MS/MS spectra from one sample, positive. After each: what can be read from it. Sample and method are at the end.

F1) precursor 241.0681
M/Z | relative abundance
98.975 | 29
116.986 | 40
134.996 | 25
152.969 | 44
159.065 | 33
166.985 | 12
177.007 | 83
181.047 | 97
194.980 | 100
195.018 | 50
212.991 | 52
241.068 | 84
Ion formula C9H14NaO6+; adduct and structure open.

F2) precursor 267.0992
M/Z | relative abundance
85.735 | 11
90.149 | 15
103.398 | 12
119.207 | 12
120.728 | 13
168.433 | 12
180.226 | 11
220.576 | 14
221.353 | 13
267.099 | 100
Ion formula C15H16NaO3+; adduct and structure open. This ion alone may not settle the call.

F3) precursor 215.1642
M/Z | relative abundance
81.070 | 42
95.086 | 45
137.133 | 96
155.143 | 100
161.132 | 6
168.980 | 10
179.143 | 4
C12H23O3+; most likely C12H22O3 as [M+H]+. No structure assigned. (p = 0.94).
Annotated peaks: 179.143: C12H19O+ loss of 2 H2O | 161.132: C12H17+ loss of 3 H2O | 155.143: C10H19O+ loss of C2H4O2 | 137.133: C10H17+ loss of C2H6O3 | 95.086: C7H11+ loss of C5H12O3 | 81.070: C6H9+ loss of C6H14O3

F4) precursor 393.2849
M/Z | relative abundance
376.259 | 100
Best ion formula, uncertain: C21H37N4O3+. (p = 0.60).
Annotated peaks: 376.259: C21H34N3O3+ loss of NH3
Ranked candidates for C21H33N3O3 [M+NH4]+: CC(C)(C)C(=O)Nc1cc(NC(=O)C(C)(C)C)cc(NC(=O)C(C)(C)C)c1, p=0.46 | none of these, p=0.54

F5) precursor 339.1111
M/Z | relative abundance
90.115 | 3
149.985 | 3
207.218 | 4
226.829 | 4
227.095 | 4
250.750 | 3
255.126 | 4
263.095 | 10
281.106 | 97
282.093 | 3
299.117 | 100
Candidate ion formulas, none certain: C13H23O8S+ 0.20.

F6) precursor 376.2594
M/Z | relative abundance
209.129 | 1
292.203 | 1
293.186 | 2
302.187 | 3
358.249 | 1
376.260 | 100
[M+H]+ of C21H33N3O3, probably CC(C)(C)C(=O)Nc1cc(NC(=O)C(C)(C)C)cc(NC(=O)C(C)(C)C)c1. (p = 0.76).
Annotated peaks: 376.260: precursor | 358.249: C21H32N3O2+ loss of H2O | 302.187: C17H24N3O2+ loss of C4H10O | 293.186: C16H25N2O3+ loss of C5H9N | 292.203: C16H26N3O2+ loss of C5H8O | 209.129: C11H17N2O2+ loss of C10H17NO
Ranked candidates for C21H33N3O3 [M+H]+: CC(C)(C)C(=O)Nc1cc(NC(=O)C(C)(C)C)cc(NC(=O)C(C)(C)C)c1, p=0.76 | none of these, p=0.24

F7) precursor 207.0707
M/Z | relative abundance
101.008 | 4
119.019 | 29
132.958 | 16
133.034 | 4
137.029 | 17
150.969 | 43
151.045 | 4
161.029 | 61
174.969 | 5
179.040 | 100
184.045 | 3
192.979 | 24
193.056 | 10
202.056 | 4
Mass differences fit C2H4 to 179.040, C2H6O to 161.029.

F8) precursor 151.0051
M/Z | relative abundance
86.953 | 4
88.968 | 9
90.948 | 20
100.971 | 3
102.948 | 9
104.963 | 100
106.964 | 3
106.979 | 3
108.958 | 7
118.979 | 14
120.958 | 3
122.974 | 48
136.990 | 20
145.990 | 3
Reads as inorganic or metal-containing ion. (p = 0.80).

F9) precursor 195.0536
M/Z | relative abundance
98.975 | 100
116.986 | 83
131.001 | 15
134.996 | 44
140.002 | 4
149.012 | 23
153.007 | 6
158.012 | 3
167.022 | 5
Probably not a sample metabolite as such: calcium adduct ion, CaC5H15O5+. (p = 0.92).

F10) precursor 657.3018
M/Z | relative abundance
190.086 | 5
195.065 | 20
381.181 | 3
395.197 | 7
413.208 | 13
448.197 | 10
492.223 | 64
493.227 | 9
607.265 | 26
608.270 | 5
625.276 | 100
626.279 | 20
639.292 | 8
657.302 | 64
Mass differences fit CH4O to 625.276. Candidate ion formulas, none certain: C34H45N2O11+ 0.56. The first would be C34H44N2O11 as [M+H]+. If C34H45N2O11+: peaks explained: 639.292 C34H43N2O10+, 625.276 C33H41N2O10+, 607.265 C33H39N2O9+, 492.223 C25H34NO9+, 448.197 C23H30NO8+, 413.208 C23H29N2O5+, 395.197 C23H27N2O4+, 195.065 C10H11O4+, 190.086 C11H12NO2+.

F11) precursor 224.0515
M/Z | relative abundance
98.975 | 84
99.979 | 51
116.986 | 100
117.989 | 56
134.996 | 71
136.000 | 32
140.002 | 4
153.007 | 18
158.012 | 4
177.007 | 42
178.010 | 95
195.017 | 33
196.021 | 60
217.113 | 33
Mass differences fit C2H4 to 196.021, C2H6O to 178.010.

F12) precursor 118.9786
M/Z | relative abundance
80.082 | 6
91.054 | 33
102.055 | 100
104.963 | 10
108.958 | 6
Not annotated.

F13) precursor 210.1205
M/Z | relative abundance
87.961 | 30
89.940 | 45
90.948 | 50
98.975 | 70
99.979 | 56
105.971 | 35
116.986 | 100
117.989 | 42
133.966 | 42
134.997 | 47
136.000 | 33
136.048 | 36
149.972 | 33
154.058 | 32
Best ion formula, uncertain: C12H17O3+. The selected precursor is its M+1 isotope peak.

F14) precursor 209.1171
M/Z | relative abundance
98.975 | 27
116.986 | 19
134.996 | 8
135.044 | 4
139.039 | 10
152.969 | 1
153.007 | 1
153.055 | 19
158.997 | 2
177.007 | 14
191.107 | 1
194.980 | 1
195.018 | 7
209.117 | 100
Best ion formula, uncertain: C12H17O3+.

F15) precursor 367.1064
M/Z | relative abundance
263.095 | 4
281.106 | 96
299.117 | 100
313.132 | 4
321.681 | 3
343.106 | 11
Mass differences fit C3H2O3 to 281.106. Candidate ion formulas, none certain: C15H19N4O5S+ 0.47; C19H21NaO4P+ 0.13.

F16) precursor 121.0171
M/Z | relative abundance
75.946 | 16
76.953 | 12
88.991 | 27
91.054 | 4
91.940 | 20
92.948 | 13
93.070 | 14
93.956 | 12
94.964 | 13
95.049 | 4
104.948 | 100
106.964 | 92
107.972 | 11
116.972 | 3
Reads as inorganic or metal-containing ion. (p = 0.80).

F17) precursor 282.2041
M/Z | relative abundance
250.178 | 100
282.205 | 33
Best ion formula, uncertain: C14H29NNaO3+. (p = 0.79).
Annotated peaks: 282.205: precursor | 250.178: C13H25NNaO2+ loss of CH4O

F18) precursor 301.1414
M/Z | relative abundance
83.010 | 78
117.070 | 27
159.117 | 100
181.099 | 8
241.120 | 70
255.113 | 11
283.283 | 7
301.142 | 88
Best ion formula, uncertain: C16H22NaO4+. (p = 0.83).
Annotated peaks: 301.142: precursor | 241.120: C14H18NaO2+ loss of C2H4O2 | 159.117: C12H15+ loss of C4H7NaO4 | 117.070: C9H9+ loss of C7H13NaO4 | 83.010: C2H4NaO2+

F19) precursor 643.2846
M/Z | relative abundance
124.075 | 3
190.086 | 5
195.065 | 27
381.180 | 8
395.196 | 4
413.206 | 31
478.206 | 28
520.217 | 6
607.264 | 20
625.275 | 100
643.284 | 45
Best ion formula, uncertain: C33H43N2O11+. This ion alone may not settle the call. (p = 0.69).
Annotated peaks: 643.284: precursor | 625.275: C33H41N2O10+ loss of H2O | 607.264: C33H39N2O9+ loss of 2 H2O | 520.217: C26H34NO10+ loss of C7H9NO | 478.206: C24H32NO9+ loss of C9H11NO2 | 413.206: C23H29N2O5+ | 395.196: C23H27N2O4+ | 381.180: C22H25N2O4+ | 195.065: C10H11O4+ | 190.086: C11H12NO2+

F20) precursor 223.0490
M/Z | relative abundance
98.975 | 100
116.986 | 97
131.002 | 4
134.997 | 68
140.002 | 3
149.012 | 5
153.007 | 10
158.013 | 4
Probably not a sample metabolite as such: calcium adduct ion, CaC6H15O6+. (p = 0.97).

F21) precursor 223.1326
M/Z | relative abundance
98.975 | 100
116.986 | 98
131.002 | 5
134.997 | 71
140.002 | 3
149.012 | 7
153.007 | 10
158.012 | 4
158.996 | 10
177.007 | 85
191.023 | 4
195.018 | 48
Probably not a sample metabolite as such: calcium adduct ion, CaC7H23N2O3+. (p = 0.62).

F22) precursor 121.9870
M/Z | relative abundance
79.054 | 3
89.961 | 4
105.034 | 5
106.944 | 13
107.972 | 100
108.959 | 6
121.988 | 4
Reads as inorganic or metal-containing ion. (p = 0.80).

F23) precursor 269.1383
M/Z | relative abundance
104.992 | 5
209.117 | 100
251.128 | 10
C14H21O5+; most likely C14H20O5 as [M+H]+. No structure assigned. (p = 0.82).
Annotated peaks: 251.128: C14H19O4+ loss of H2O | 209.117: C12H17O3+ loss of C2H4O2
Ranked candidates for C14H20O5 [M+H]+: CCCCCc1oc(CCC(=O)O)c(C(=O)O)c1C, p=0.35 | 1-(2,4,5-trimethoxyphenyl)propyl acetate, CCC(OC(C)=O)c1cc(OC)c(OC)cc1OC, p=0.04 | none of these, p=0.61

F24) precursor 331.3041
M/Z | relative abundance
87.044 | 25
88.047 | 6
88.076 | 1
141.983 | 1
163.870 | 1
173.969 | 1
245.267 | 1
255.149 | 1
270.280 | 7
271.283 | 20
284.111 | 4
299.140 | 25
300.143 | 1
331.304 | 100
Mass differences fit C2H4O2 to 271.283. By mass alone: 87.044 C4H7O2+.

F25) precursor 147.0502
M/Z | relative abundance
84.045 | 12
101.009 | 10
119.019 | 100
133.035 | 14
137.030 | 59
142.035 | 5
Mass differences fit C2H4 to 119.019.

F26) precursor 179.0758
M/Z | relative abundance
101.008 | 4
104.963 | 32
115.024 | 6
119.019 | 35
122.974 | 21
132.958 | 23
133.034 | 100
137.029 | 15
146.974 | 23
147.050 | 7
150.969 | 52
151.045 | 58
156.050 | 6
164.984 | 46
Mass differences fit C2H4 to 151.045, C3H6 to 137.029, C2H6O to 133.034.

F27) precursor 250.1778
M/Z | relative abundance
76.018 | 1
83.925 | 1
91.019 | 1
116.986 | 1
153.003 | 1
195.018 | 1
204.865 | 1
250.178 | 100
Ion formula C13H25NNaO2+; adduct and structure open. This ion alone may not settle the call.

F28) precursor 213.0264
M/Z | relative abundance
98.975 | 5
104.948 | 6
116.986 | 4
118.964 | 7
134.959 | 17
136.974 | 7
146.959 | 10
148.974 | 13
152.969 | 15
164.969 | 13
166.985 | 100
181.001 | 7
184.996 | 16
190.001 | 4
Reads as inorganic or metal-containing ion. (p = 0.80).

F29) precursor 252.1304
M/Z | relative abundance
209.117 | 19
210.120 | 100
Best ion formula, uncertain: C14H19O4+. The selected precursor is its M+1 isotope peak.
